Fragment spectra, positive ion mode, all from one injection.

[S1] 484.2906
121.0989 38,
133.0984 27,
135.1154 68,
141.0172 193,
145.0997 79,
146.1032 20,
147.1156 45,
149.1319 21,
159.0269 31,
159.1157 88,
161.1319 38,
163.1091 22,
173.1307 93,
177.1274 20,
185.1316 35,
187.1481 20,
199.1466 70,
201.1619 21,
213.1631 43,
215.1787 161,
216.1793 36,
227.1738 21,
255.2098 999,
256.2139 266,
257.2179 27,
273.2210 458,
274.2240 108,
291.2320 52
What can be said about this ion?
Likely Androsterone glucuronide, CC12CCC3C(CCC4CC(OC5OC(C(=O)O)C(O)C(O)C5O)CCC43C)C1CCC2=O or a close isomer (C25H38O8, [M+NH4]+). Likely class: Steroids and steroid derivatives. tR 284 s.
Annotated peaks: 135.1154 C10H15+; 141.0172 C6H5O4+; 145.0997 C11H13+; 147.1156 C11H15+; 159.1157 C12H15+; 173.1307 C13H17+; 199.1466 C15H19+; 213.1631 C16H21+; 215.1787 C16H23+; 255.2098 C19H27+; 273.2210 C19H29O+; 291.2320 C19H31O2+
Structure candidates for C25H38O8 [M+NH4]+, most likely first: Androsterone glucuronide, CC12CCC3C(CCC4CC(OC5OC(C(=O)O)C(O)C(O)C5O)CCC43C)C1CCC2=O, p=0.74; 5alpha-dihydrotestosterone 17-O-(beta-glucuronate), CC12CCC(=O)CC1CCC1C2CCC2(C)C(OC3OC(C(=O)O)C(O)C(O)C3O)CCC12, p=0.05; other, p=0.21

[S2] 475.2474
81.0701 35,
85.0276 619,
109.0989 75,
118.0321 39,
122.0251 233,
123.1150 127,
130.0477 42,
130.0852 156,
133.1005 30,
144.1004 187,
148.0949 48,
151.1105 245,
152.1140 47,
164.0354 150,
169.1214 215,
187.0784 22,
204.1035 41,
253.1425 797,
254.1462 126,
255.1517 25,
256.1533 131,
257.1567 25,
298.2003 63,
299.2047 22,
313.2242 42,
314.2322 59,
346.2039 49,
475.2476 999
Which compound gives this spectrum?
Ion C22H39N2O7S+, likely [M+H]+ of C22H38N2O7S; structure open. tR 240 s.
Annotated peaks: 81.0701 C6H9+; 85.0276 C4H5O2+; 109.0989 C8H13+; 118.0321 C4H8NOS+; 122.0251 C3H8NO2S+; 123.1150 C9H15+; 130.0477 C5H8NO3+; 130.0852 C6H12NO2+; 144.1004 C7H14NO2+; 148.0949 C6H14NO3+; 151.1105 C10H15O+; 164.0354 C5H10NO3S+; 169.1214 C10H17O2+; 204.1035 C9H18NO2S+; 256.1533 C13H22NO4+; 298.2003 C16H28NO4+; 313.2242 C20H29N2O+; 346.2039 C17H32NO4S+; 475.2476 C22H39N2O7S+ (precursor)
Structure candidates for C22H38N2O7S [M+H]+, most likely first: CCCCCC=CC(CC(=O)OC(CC(=O)[O-])C[N+](C)(C)C)SCC(NC(C)=O)C(=O)O (in silico), p=0.17; other, p=0.83

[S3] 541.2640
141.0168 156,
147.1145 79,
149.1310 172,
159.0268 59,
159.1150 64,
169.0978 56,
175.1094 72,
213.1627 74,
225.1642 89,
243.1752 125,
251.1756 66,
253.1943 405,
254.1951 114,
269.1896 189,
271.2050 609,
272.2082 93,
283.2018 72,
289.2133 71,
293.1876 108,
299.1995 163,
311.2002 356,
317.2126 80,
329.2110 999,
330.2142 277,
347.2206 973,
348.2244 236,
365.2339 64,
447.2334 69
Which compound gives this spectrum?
Tentatively CC12CCC(OC3OC(C(=O)O)C(O)C(O)C3O)CC1CCC1C2C(=O)CC2(C)C1CCC2(O)C(=O)CO or a related isomer (C27H40O11, [M+H]+). Likely class: Steroids and steroid derivatives. This scan alone may not settle the call. tR 243 s.
Annotated peaks: 141.0168 C6H5O4+; 147.1145 C11H15+; 149.1310 C11H17+; 159.0268 C6H7O5+; 159.1150 C12H15+; 175.1094 C12H15O+; 213.1627 C16H21+; 251.1756 C19H23+; 253.1943 C19H25+; 269.1896 C19H25O+; 271.2050 C19H27O+; 283.2018 C20H27O+; 289.2133 C19H29O2+; 293.1876 C21H25O+; 299.1995 C20H27O2+; 311.2002 C21H27O2+; 329.2110 C21H29O3+; 347.2206 C21H31O4+; 447.2334 C25H35O7+ (C2H6O4 lost)
Structure candidates for C27H40O11 [M+H]+, most likely first: CC12CCC(OC3OC(C(=O)O)C(O)C(O)C3O)CC1CCC1C2C(=O)CC2(C)C1CCC2(O)C(=O)CO, p=0.30; CC12CCC(O)CC1CCC1C2C(=O)CC2(C)C1CCC2(O)C(=O)COC1OC(C(=O)O)C(O)C(O)C1O, p=0.20; other, p=0.50

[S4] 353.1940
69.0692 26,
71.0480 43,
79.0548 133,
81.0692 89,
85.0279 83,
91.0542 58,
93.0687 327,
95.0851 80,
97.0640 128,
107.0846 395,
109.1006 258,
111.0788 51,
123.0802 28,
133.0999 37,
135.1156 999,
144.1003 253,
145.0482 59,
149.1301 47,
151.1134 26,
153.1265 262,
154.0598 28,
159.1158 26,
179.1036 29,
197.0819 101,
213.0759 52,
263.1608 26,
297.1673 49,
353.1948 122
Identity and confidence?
Ion C19H29O6+, likely [M+H]+ of C19H28O6; structure open. This scan alone may not settle the call. tR 255 s.
Annotated peaks: 71.0480 C4H7O+; 79.0548 C6H7+; 81.0692 C6H9+; 85.0279 C4H5O2+; 91.0542 C7H7+; 93.0687 C7H9+; 95.0851 C7H11+; 97.0640 C6H9O+; 107.0846 C8H11+; 109.1006 C8H13+; 111.0788 C7H11O+; 135.1156 C10H15+; 145.0482 C6H9O4+; 149.1301 C11H17+; 153.1265 C10H17O+; 297.1673 C16H25O5+ (C3H4O lost); 353.1948 C19H29O6+ (precursor)
Structure candidates for C19H28O6 [M+H]+, most likely first: COC1=C(OC)C(=O)C(CCCCCCCCCC(=O)O)=C(C)C1=O, p=0.13; other, p=0.87

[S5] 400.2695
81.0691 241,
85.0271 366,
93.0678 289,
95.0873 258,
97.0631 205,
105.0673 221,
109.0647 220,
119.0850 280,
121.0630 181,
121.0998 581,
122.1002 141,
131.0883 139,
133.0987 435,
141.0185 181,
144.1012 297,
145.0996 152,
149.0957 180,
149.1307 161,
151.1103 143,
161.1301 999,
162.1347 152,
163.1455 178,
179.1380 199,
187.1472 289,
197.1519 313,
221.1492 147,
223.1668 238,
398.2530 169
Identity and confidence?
Tentatively the lipid CAR 14:2;O2 (C21H37NO6, [M+H]+). tR 236 s.
Annotated peaks: 81.0691 C6H9+; 85.0271 C4H5O2+; 93.0678 C7H9+; 97.0631 C6H9O+; 109.0647 C7H9O+; 119.0850 C9H11+; 121.0630 C8H9O+; 121.0998 C9H13+; 133.0987 C10H13+; 141.0185 C6H5O4+; 144.1012 C7H14NO2+; 145.0996 C11H13+; 149.0957 C10H13O+; 149.1307 C11H17+; 151.1103 C10H15O+; 161.1301 C12H17+; 163.1455 C12H19+; 187.1472 C14H19+; 197.1519 C12H21O2+; 223.1668 C14H23O2+

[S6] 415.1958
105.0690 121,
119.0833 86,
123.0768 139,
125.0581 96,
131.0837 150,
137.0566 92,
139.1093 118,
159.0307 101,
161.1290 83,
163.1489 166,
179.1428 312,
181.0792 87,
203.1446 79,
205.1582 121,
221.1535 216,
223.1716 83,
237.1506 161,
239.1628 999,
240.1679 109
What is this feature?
Ion C20H31O9+, likely [M+H]+ of C20H30O9; structure open. tR 245 s.
Annotated peaks: 105.0690 C8H9+; 119.0833 C9H11+; 125.0581 C7H9O2+; 131.0837 C10H11+; 139.1093 C9H15O+; 179.1428 C12H19O+; 205.1582 C14H21O+; 221.1535 C14H21O2+; 239.1628 C14H23O3+

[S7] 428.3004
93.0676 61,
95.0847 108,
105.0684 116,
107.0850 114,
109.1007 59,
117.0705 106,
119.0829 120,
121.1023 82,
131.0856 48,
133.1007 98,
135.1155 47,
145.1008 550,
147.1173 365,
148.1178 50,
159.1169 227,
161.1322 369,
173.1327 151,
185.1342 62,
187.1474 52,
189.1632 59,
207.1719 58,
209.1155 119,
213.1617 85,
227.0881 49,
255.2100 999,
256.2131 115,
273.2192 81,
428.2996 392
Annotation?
Small ions: 161.1322 C12H17+, 145.1008 C11H13+, 133.1007 C10H13+, 109.1007 C8H13+, 107.0850 C8H11+, 95.0847 C7H11+. Formula: undetermined. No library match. tR 287 s.

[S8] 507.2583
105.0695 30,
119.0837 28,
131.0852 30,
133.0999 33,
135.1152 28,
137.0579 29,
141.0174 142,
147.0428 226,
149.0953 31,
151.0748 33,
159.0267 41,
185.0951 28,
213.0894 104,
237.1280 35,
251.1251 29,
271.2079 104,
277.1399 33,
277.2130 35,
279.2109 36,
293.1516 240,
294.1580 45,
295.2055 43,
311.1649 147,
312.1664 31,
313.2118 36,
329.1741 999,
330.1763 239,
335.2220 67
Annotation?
Ion formula probably C27H39O9+. tR 231 s.
Annotated peaks: 141.0174 C6H5O4+; 147.0428 C9H7O2+; 159.0267 C6H7O5+; 213.0894 C14H13O2+; 295.2055 C21H27O+; 311.1649 C13H27O8+; 329.1741 C20H25O4+

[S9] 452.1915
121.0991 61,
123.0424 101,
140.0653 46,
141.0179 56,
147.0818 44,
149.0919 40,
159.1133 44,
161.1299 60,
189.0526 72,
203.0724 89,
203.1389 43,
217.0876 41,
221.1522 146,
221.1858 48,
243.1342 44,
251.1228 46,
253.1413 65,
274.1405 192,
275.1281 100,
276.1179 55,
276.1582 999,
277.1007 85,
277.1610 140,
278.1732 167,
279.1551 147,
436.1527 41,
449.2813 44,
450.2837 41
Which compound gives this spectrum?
Ion C22H30NO9+, likely [M+H]+ of C22H29NO9; structure open. This scan alone may not settle the call. tR 226 s.
Annotated peaks: 121.0991 C9H13+; 123.0424 C7H7O2+; 141.0179 C6H5O4+; 161.1299 C12H17+; 189.0526 C11H9O3+; 221.1522 C14H21O2+; 243.1342 C16H19O2+; 253.1413 C14H21O4+; 274.1405 C16H20NO3+; 276.1582 C16H22NO3+; 278.1732 C16H24NO3+; 279.1551 C16H23O4+; 436.1527 C21H26NO9+ (CH4 lost)

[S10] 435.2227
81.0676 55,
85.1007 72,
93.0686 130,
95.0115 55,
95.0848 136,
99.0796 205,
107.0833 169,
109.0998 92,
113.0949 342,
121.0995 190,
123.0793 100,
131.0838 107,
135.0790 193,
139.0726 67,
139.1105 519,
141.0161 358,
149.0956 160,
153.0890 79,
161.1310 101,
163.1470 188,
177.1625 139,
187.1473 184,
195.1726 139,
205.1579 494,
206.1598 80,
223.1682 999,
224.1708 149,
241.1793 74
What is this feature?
Ion C20H35O10+, likely [M+H]+ of C20H34O10; structure open. Likely class: Fatty Acyls. tR 239 s.
Annotated peaks: 85.1007 C6H13+; 93.0686 C7H9+; 95.0115 C5H3O2+; 95.0848 C7H11+; 99.0796 C6H11O+; 107.0833 C8H11+; 109.0998 C8H13+; 113.0949 C7H13O+; 121.0995 C9H13+; 123.0793 C8H11O+; 131.0838 C10H11+; 135.0790 C9H11O+; 139.1105 C9H15O+; 141.0161 C6H5O4+; 149.0956 C10H13O+; 153.0890 C9H13O2+; 161.1310 C12H17+; 163.1470 C12H19+; 177.1625 C13H21+; 187.1473 C14H19+; 195.1726 C13H23O+; 205.1579 C14H21O+; 223.1682 C14H23O2+; 241.1793 C14H25O3+

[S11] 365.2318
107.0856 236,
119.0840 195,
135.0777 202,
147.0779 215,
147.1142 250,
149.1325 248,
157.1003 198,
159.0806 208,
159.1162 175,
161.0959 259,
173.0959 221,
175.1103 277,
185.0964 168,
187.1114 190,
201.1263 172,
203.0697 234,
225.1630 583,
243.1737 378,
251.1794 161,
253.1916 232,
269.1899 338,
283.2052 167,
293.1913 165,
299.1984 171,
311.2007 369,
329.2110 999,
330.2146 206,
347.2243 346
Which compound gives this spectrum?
Tentatively Tetrahydrocortisone, CC12CCC(O)CC1CCC1C2C(=O)CC2(C)C1CCC2(O)C(=O)CO or a related isomer (C21H32O5, [M+H]+). Likely class: Steroids and steroid derivatives. tR 237 s.
Annotated peaks: 107.0856 C8H11+; 119.0840 C9H11+; 147.0779 C10H11O+; 149.1325 C11H17+; 157.1003 C12H13+; 159.0806 C11H11O+; 159.1162 C12H15+; 161.0959 C11H13O+; 173.0959 C12H13O+; 175.1103 C12H15O+; 187.1114 C13H15O+; 201.1263 C14H17O+; 243.1737 C17H23O+; 251.1794 C19H23+; 253.1916 C19H25+; 269.1899 C19H25O+ (C2H8O4 lost); 283.2052 C20H27O+ (CH6O4 lost); 299.1984 C20H27O2+ (CH6O3 lost); 311.2007 C21H27O2+ (3 H2O lost); 329.2110 C21H29O3+ (2 H2O lost)
Structure candidates for C21H32O5 [M+H]+, most likely first: Tetrahydrocortisone, CC12CCC(O)CC1CCC1C2C(=O)CC2(C)C1CCC2(O)C(=O)CO, p=0.42; 18-Hydroxy-11-dehydrotetrahydrocorticosterone, CC12CCC(O)CC1CCC1C2C(=O)CC2(CO)C(C(=O)CO)CCC12, p=0.09; CC12C=CC(=O)CC1CCC1C2CCC2(C)C1C(O)CC2(O)C(O)CO, p=0.04; CC12C(=CC(=O)CC1O)CCC1C2CCC2(C)C1CCC2(O)C(O)CO, p=0.04; other, p=0.41

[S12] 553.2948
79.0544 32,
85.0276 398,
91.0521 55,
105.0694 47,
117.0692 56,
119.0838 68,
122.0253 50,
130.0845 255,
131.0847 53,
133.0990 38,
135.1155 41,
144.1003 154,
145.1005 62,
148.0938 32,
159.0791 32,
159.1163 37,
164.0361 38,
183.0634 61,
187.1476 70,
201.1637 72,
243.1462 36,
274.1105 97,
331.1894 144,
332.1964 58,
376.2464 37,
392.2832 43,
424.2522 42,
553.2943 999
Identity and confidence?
Mass differences fit C5H7NO3 to 424.2522. Small ions: 159.1163 C12H15+, 145.1005 C11H13+, 135.1155 C10H15+, 131.0847 C10H11+, 117.0692 C9H9+, 105.0694 C8H9+, 85.0276 C4H5O2+, 79.0544 C6H7+. Formula: undetermined. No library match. tR 295 s.

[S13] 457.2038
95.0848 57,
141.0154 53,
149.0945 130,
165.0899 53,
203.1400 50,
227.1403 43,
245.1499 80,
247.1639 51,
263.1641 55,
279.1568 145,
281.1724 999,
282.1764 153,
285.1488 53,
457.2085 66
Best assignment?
Ion C20H34NaO10+, likely [M+Na]+ of C20H34O10; structure open. This ion alone may not settle the call. tR 242 s.
Annotated peaks: 95.0848 C7H11+; 141.0154 C4H6NaO4+; 149.0945 C10H13O+; 165.0899 C10H13O2+; 247.1639 C14H24NaO2+; 263.1641 C16H23O3+

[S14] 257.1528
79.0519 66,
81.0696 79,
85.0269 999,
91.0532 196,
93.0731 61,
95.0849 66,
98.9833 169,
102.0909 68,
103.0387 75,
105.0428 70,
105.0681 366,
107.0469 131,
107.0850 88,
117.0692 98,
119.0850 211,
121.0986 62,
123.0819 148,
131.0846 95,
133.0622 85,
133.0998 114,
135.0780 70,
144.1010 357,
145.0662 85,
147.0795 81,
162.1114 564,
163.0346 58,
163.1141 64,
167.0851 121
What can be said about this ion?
Small ions: 131.0846 C10H11+, 119.0850 C9H11+, 117.0692 C9H9+, 107.0850 C8H11+, 95.0849 C7H11+, 81.0696 C6H9+. Formula: undetermined. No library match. tR 274 s.

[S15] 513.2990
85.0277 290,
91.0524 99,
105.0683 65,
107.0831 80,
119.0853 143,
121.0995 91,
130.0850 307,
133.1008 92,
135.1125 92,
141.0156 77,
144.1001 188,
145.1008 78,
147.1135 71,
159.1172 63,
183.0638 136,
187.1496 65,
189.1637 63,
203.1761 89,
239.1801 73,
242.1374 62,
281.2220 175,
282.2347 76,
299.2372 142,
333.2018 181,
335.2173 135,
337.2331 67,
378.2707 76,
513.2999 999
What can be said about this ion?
Ion formula probably C26H45N2O6S+. tR 275 s.
Annotated peaks: 85.0277 C4H5O2+; 91.0524 C7H7+; 105.0683 C8H9+; 119.0853 C9H11+; 121.0995 C9H13+; 130.0850 C6H12NO2+; 133.1008 C10H13+; 135.1125 C5H15N2O2+; 144.1001 C7H14NO2+; 183.0638 C9H11O4+; 187.1496 C11H23S+; 189.1637 C14H21+; 203.1761 C15H23+; 239.1801 C15H27S+; 242.1374 C12H20NO4+; 299.2372 C18H35OS+; 513.2999 C26H45N2O6S+ (precursor)
Structure candidates for C26H44N2O6S [M+H]+, most likely first: CCCCCCCC=CC=CC=CC(CC(=O)OC(CC(=O)[O-])C[N+](C)(C)C)SCC(N)C(=O)O (in silico), p=0.15; other, p=0.85

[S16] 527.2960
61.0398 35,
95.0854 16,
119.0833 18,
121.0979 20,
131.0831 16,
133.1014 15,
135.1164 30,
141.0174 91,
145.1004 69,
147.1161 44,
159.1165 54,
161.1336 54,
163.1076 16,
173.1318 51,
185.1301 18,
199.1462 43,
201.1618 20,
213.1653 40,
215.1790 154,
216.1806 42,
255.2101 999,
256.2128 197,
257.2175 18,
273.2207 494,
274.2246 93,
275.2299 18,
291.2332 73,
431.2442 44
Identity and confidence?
Small ions: 173.1318 C13H17+, 159.1165 C12H15+, 145.1004 C11H13+. Formula: undetermined. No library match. tR 285 s.

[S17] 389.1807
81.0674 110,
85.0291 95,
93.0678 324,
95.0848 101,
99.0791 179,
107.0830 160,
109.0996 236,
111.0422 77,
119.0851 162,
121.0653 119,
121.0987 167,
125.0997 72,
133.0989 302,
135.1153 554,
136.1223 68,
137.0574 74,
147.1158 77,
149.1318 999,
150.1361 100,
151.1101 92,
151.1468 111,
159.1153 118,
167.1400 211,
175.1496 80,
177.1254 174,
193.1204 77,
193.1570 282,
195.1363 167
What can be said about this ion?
Ion formula probably C18H29O9+. tR 213 s.
Annotated peaks: 85.0291 C4H5O2+; 93.0678 C7H9+; 95.0848 C7H11+; 99.0791 C6H11O+; 109.0996 C8H13+; 111.0422 C6H7O2+; 119.0851 C9H11+; 121.0987 C9H13+; 133.0989 C10H13+; 135.1153 C10H15+; 137.0574 C8H9O2+; 147.1158 C11H15+; 149.1318 C11H17+; 151.1101 C10H15O+; 151.1468 C11H19+; 159.1153 C12H15+; 177.1254 C12H17O+; 193.1204 C12H17O2+; 193.1570 C13H21O+; 195.1363 C12H19O2+

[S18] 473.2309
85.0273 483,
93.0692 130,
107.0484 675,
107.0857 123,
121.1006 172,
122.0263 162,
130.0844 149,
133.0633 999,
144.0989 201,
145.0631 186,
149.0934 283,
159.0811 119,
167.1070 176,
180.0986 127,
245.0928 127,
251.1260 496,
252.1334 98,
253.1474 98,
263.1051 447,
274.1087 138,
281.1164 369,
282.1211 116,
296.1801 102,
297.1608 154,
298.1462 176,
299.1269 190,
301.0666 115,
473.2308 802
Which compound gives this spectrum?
Small ions: 121.1006 C9H13+, 107.0857 C8H11+, 93.0692 C7H9+. Formula: undetermined. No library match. tR 224 s.

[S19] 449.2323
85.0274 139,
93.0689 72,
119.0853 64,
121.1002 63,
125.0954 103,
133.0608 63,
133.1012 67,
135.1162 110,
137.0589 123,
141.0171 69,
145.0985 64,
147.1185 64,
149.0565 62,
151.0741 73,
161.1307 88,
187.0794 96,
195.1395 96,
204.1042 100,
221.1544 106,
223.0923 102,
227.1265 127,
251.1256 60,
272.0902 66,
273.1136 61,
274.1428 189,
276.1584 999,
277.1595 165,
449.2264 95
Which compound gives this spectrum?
Small ions: 135.1162 C10H15+, 133.1012 C10H13+, 121.1002 C9H13+, 119.0853 C9H11+, 93.0689 C7H9+. Formula: undetermined. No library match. tR 219 s.

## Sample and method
Organism or sample type: Homo sapiens
Mass spectrometer: maXis
This injection: material: urine; treatment: shipping simulation
Title: Urine Storage Study 5.16.22
